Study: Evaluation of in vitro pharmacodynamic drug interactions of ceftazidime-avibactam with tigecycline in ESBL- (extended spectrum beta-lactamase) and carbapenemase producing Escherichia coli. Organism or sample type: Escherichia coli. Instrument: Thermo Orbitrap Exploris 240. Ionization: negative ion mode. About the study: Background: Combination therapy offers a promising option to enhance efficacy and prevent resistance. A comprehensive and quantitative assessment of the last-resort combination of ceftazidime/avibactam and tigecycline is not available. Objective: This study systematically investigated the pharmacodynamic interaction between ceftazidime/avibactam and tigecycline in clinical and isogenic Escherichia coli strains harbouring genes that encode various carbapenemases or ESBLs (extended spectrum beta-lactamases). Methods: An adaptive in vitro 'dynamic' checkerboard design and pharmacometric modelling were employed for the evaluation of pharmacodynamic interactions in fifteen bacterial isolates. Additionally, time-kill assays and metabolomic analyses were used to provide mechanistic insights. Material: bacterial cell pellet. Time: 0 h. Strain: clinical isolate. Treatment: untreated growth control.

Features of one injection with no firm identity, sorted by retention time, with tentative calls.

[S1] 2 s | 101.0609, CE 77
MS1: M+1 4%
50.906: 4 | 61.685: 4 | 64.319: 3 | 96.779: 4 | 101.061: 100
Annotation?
The ion is C5H9O2-. A better scan would help confirm this.

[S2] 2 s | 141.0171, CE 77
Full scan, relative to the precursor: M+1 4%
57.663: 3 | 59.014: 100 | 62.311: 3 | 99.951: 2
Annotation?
Best ion formula, uncertain: C4H6NaO4-. Another ion of the same compound would help confirm this. Estimated probability 0.80.
Fragment ions: m/z 59.014 C2H3O2- (loss of C2H3NaO2)

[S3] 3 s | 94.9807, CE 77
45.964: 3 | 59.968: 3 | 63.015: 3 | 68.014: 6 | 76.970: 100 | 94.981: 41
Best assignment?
The ion is CH3O3S-. A better scan would help confirm this. Estimated probability 0.98.
Structure candidates for CH4O3S [M-H]-, most likely first: Methanesulfonic acid, CS(=O)(=O)O, p=22% | C=S(=O)(O)O, p=5% | hydroxymethanesulfinic acid, O=S(O)CO, p=3% | not listed, p=70%
Fragment ions: m/z 94.981 precursor | m/z 76.970 CHO2S- (loss of H2O)

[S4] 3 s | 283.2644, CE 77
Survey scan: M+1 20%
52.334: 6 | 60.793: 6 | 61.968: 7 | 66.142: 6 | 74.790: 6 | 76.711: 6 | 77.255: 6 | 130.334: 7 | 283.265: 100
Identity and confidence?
The ion is C18H35O2-. A better scan would help confirm this.

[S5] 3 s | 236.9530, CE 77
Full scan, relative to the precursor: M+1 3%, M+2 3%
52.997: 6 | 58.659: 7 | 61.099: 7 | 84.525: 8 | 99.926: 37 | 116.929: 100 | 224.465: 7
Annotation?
Likely inorganic or metal-containing ion. A better scan would help confirm this. Estimated probability 0.78.

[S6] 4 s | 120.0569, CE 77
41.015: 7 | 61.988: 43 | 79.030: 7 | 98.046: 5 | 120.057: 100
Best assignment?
The ion is C6H6N3-.

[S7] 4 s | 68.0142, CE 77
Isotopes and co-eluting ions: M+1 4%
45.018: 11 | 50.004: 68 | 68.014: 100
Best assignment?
Ion C3H2NO-, likely [M-H]- of C3H3NO; structure open. A better scan would help confirm this. Estimated probability 0.83.
Fragment ions: m/z 68.014 precursor | m/z 50.004 C3N- (loss of H2O)

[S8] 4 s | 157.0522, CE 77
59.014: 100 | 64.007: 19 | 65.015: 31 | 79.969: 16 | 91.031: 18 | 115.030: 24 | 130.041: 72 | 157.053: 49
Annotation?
Ion C8H5N4-, likely [M-H]- of C8H6N4; structure open. Estimated probability 0.91. The spectrum may be mixed.
Structure candidates for C8H6N4 [M-H]-, most likely first: [3-(cyanoamino)phenyl]cyanamide, N#CNc1cccc(NC#N)c1, p=5% | [2-(cyanoamino)phenyl]cyanamide, N#CNc1ccccc1NC#N, p=5% | quinoxaline-2,3-diimine, N=C1N=c2ccccc2=NC1=N, p=5% | [4-(cyanoamino)phenyl]cyanamide, N#CNc1ccc(NC#N)cc1, p=4% | not listed, p=81%
Fragment ions: m/z 157.053 precursor | m/z 130.041 C7H4N3- (loss of HCN) | m/z 91.031 C5H3N2- (loss of C3H2N2) | m/z 65.015 C3HN2- (loss of C5H4N2) | m/z 64.007 C3N2-•

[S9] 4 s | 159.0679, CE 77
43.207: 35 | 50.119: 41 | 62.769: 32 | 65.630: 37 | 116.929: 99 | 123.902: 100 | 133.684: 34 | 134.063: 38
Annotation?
The ion is C8H7N4-. A better scan would help confirm this. Much of the strong signal is not assigned to this ion. The spectrum may be mixed.

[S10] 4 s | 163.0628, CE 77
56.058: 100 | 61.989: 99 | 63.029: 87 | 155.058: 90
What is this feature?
The ion is C7H7N4O-. A better scan would help confirm this. Much of the strong signal is not assigned to this ion.

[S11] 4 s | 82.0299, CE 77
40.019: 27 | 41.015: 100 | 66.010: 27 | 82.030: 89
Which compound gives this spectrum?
The ion is C4H4NO-. Possibly formed in the source. The spectrum may be mixed.

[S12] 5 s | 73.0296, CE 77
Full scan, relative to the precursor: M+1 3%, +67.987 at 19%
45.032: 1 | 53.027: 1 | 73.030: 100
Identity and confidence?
Best ion formula, uncertain: C3H5O2-. A better scan would help confirm this.

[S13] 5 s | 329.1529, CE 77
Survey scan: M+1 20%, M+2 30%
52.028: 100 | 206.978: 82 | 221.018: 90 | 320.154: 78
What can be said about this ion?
The ion is C17H26ClO4-. Another ion of the same compound would help confirm this. Much of the strong signal is not assigned to this ion.

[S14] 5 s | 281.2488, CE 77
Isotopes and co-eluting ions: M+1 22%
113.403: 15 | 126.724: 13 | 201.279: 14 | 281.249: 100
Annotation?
The ion is C18H33O2-. A better scan would help confirm this.

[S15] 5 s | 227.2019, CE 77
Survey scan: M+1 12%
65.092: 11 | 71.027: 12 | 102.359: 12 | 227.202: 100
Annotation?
The ion is C14H27O2-. A better scan would help confirm this.
